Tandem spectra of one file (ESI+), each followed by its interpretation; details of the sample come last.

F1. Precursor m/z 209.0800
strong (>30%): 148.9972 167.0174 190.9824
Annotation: Tentative composition C11H13O4+. Some main peaks are unassigned, so the spectrum may be mixed. Retention 1480 s.

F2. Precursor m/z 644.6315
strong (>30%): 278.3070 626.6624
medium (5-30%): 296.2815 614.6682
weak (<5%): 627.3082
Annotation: Composition C43H82NO2+; not identified further. This scan alone may not settle the call. Some main peaks are unassigned, so the spectrum may be mixed. Retention 1480 s.

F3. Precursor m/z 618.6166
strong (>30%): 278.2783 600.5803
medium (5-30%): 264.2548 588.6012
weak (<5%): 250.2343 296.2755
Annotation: Likely the lipid Cer 41:1;O2 (C41H81NO3, [M+H-H2O]+). Estimated probability 0.81. Retention 1483 s.
Peaks: 600.5803 = C41H76O2+•

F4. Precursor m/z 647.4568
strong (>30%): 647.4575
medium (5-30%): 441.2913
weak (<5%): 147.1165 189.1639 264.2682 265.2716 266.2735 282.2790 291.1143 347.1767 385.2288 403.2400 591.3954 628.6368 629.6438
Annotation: Ion C42H64O3P+, likely [M+H]+ of C42H63O3P; structure open. Likely class: Benzene and substituted derivatives. Estimated probability 0.84. Retention 1486 s.
Possible structures for C42H63O3P [M+H]+ (probability): Irgafos 168, CC(C)(C)c1ccc(OP(Oc2ccc(C(C)(C)C)cc2C(C)(C)C)Oc2ccc(C(C)(C)C)cc2C(C)(C)C)c(C(C)(C)C)c1: 0.30; tris(3,5-ditert-butylphenyl) phosphite, CC(C)(C)c1cc(OP(Oc2cc(C(C)(C)C)cc(C(C)(C)C)c2)Oc2cc(C(C)(C)C)cc(C(C)(C)C)c2)cc(C(C)(C)C)c1: 0.04; none of these: 0.66
Peaks: 147.1165 = C11H15+; 189.1639 = C14H21+; 291.1143 = C16H20O3P+; 347.1767 = C20H28O3P+; 403.2400 = C24H36O3P+; 591.3954 = C38H56O3P+ loss of C4H8; 647.4575 = C42H64O3P+ (precursor)

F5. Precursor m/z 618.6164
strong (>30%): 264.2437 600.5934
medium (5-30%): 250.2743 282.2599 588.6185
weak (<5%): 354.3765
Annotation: Tentative composition C41H80NO2+. This scan alone may not settle the call. Some main peaks are unassigned, so the spectrum may be mixed. Retention 1490 s.

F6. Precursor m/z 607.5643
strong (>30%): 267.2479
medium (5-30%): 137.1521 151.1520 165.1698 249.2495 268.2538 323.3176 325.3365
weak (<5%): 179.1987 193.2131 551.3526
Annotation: Composition C39H75O4+; not identified further. This scan alone may not settle the call. Retention 1495 s.

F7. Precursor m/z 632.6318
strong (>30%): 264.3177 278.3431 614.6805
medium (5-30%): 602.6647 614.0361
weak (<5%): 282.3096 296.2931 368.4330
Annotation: Tentative composition C42H82NO2+. This scan alone may not settle the call. Some main peaks are unassigned, so the spectrum may be mixed. Retention 1504 s.

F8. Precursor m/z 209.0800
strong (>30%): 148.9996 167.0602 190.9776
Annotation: Tentative composition C11H13O4+. This scan alone may not settle the call. Some main peaks are unassigned, so the spectrum may be mixed. Retention 1506 s.

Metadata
Organism or sample type: Homo sapiens
Instrument: LTQ Velos ETD
Sample: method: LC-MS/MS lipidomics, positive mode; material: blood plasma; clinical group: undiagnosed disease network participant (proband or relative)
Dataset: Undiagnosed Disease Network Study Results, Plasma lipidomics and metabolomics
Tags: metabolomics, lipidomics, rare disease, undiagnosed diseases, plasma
